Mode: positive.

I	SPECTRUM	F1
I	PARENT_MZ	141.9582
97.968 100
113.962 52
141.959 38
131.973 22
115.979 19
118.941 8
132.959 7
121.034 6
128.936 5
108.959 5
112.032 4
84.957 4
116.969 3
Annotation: Reads as inorganic or metal-containing ion. Estimated probability 0.80. Retention time: 895 s.

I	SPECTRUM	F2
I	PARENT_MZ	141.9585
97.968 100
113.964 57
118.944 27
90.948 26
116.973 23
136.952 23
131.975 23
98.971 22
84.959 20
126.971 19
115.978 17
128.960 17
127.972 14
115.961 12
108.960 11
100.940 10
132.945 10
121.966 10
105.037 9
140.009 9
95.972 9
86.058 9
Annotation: Reads as inorganic or metal-containing ion. A better scan would help confirm this. Estimated probability 0.78. Retention time: 897 s.

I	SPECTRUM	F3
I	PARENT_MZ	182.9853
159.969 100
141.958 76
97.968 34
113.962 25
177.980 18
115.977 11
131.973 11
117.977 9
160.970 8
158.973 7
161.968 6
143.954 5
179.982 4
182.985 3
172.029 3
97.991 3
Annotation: Reads as inorganic or metal-containing ion. Estimated probability 0.80. Retention time: 892 s.

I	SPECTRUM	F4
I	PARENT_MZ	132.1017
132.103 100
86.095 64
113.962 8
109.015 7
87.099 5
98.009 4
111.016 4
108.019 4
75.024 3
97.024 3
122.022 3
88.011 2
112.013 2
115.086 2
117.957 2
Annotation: Composition C6H14NO2+; not identified further. Retention time: 888 s.

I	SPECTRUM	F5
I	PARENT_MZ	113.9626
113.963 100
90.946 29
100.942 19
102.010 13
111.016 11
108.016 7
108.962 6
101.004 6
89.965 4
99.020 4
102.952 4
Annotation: Reads as inorganic or metal-containing ion. Estimated probability 0.80. Retention time: 889 s.

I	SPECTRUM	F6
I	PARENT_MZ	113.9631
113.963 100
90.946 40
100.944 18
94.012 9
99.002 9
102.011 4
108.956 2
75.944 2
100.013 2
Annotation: Reads as inorganic or metal-containing ion. Estimated probability 0.80. Retention time: 890 s.

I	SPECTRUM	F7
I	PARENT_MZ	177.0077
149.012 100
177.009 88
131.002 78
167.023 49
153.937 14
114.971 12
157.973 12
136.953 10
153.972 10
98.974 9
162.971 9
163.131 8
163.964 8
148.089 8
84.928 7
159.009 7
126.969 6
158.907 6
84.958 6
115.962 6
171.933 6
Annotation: Reads as metal adduct ion. Estimated probability 0.97. Retention time: 891 s.

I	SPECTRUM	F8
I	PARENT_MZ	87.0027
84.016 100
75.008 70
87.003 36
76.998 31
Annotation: Reads as inorganic or metal-containing ion. A better scan would help confirm this. Estimated probability 0.73. Retention time: 894 s.

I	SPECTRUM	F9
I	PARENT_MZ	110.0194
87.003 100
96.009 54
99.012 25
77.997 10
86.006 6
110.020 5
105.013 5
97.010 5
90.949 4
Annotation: Probably not a sample metabolite as such: magnesium adduct ion, MgC2H7O2Na+. Estimated probability 0.81. Retention time: 896 s.

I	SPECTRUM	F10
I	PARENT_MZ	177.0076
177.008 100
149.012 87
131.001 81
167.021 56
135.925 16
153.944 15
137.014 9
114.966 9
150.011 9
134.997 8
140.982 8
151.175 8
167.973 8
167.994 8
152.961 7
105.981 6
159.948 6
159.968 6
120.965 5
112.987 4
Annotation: Reads as metal adduct ion. A better scan would help confirm this. Estimated probability 0.95. Retention time: 890 s.

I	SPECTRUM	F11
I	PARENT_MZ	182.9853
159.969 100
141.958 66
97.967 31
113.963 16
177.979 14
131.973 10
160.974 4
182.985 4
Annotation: Reads as inorganic or metal-containing ion. Estimated probability 0.80. Retention time: 894 s.

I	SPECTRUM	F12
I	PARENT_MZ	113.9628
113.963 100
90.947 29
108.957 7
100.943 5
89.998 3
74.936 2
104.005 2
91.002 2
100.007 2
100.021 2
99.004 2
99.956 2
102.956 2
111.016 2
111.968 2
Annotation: Reads as inorganic or metal-containing ion. Estimated probability 0.80. Retention time: 892 s.

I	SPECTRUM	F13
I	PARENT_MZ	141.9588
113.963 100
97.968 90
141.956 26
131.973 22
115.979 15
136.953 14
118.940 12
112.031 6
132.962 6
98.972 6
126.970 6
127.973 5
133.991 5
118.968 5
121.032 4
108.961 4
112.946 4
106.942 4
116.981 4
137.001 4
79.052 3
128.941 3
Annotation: Reads as inorganic or metal-containing ion. Estimated probability 0.80. Retention time: 896 s.

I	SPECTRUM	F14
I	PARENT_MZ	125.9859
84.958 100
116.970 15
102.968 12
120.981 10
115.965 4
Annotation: Reads as inorganic or metal-containing ion. Estimated probability 0.80. Retention time: 887 s.

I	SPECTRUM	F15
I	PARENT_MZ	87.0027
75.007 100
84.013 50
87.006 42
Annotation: Reads as inorganic or metal-containing ion. A better scan would help confirm this. Estimated probability 0.73. Retention time: 895 s.

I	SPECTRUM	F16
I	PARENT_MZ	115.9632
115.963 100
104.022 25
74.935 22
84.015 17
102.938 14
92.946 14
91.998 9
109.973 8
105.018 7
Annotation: Reads as inorganic or metal-containing ion. A better scan would help confirm this. Estimated probability 0.55. Retention time: 886 s.

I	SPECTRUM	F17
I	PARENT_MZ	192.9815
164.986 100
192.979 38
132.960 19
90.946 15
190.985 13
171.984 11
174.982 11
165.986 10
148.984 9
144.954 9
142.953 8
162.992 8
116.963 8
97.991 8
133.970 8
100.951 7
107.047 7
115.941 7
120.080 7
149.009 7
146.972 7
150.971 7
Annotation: Reads as inorganic or metal-containing ion. A better scan would help confirm this. Estimated probability 0.75. Retention time: 899 s.

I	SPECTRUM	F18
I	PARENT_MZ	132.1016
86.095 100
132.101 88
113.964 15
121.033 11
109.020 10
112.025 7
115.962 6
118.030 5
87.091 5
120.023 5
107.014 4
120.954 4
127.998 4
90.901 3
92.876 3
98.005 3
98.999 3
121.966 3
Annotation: Composition C6H14NO2+; not identified further. A better scan would help confirm this. Retention time: 888 s.

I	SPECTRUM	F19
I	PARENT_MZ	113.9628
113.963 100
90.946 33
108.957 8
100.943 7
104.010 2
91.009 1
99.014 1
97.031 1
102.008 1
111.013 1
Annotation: Reads as inorganic or metal-containing ion. A better scan would help confirm this. Estimated probability 0.71. Retention time: 895 s.

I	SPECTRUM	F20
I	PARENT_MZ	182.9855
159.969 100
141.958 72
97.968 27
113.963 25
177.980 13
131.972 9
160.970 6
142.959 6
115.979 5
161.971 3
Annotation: Reads as inorganic or metal-containing ion. Estimated probability 0.80. Retention time: 895 s.

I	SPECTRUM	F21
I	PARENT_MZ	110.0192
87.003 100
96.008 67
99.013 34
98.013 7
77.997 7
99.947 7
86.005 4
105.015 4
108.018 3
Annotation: Probably not a sample metabolite as such: magnesium adduct ion, MgC2H7O2Na+. Estimated probability 0.81. Retention time: 895 s.

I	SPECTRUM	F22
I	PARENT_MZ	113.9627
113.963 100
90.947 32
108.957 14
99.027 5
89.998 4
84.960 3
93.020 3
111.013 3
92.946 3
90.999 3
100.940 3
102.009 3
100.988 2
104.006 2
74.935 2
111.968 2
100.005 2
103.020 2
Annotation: Reads as inorganic or metal-containing ion. Estimated probability 0.80. Retention time: 890 s.

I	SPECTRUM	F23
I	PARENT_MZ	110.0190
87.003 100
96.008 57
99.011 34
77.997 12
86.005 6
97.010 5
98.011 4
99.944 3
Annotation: Probably not a sample metabolite as such: magnesium adduct ion, MgC2H7O2Na+. Estimated probability 0.81. Retention time: 894 s.

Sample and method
Organism: Mus musculus
Acquired on: maXis
Preparation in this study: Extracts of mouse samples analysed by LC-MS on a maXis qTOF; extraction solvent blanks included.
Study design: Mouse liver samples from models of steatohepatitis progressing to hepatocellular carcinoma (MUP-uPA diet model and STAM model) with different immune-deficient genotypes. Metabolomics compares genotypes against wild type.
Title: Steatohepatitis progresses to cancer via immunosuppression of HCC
